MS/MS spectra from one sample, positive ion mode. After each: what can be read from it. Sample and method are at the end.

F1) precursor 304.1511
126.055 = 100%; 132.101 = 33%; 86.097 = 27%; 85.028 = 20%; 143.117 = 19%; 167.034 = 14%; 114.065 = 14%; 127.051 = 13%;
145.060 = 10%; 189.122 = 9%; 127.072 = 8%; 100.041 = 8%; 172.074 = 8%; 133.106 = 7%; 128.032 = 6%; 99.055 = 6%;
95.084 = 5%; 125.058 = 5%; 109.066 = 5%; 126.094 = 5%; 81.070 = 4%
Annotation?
Small ions: 145.060 C5H9N2O3+, 126.055 C6H8NO2+, 114.065 C4H8N3O+, 99.055 C4H7N2O+, 85.028 C4H5O2+. It comes off at 45 s.

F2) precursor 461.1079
285.075 = 100% [C16H13O5+]; 286.079 = 15%; 103.040 = 15%; 270.054 = 5%; 407.191 = 4%; 287.142 = 3%; 287.083 = 3%; 288.130 = 3%;
147.067 = 2%; 229.087 = 2%
Which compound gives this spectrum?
Likely formula C22H20O11 ([M+H]+, ion C22H21O11+). A better scan would help confirm this. It comes off at 179 s.

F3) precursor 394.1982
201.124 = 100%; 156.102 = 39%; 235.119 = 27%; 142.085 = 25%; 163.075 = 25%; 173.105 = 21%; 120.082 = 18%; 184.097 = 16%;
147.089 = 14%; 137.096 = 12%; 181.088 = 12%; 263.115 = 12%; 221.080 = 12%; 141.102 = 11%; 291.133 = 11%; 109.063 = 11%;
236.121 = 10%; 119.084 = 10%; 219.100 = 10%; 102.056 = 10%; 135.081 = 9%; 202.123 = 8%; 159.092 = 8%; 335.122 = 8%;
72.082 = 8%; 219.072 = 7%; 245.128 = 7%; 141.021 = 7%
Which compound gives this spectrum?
Small ions: 156.102 C8H14NO2+, 137.096 C9H13O+. It comes off at 186 s.

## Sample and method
Source: Homo sapiens
Instrument: maXis
Study design: Human urine from 10 individuals was aliquoted in biological triplicates and stored under five different conditions. The study compares how storage method affects the urine metabolome.
Treatment: shipping simulation
Material: urine
Title: Urine Storage Study 5.16.22
Tags: Human, Urine, Metabolomics, Storage Study
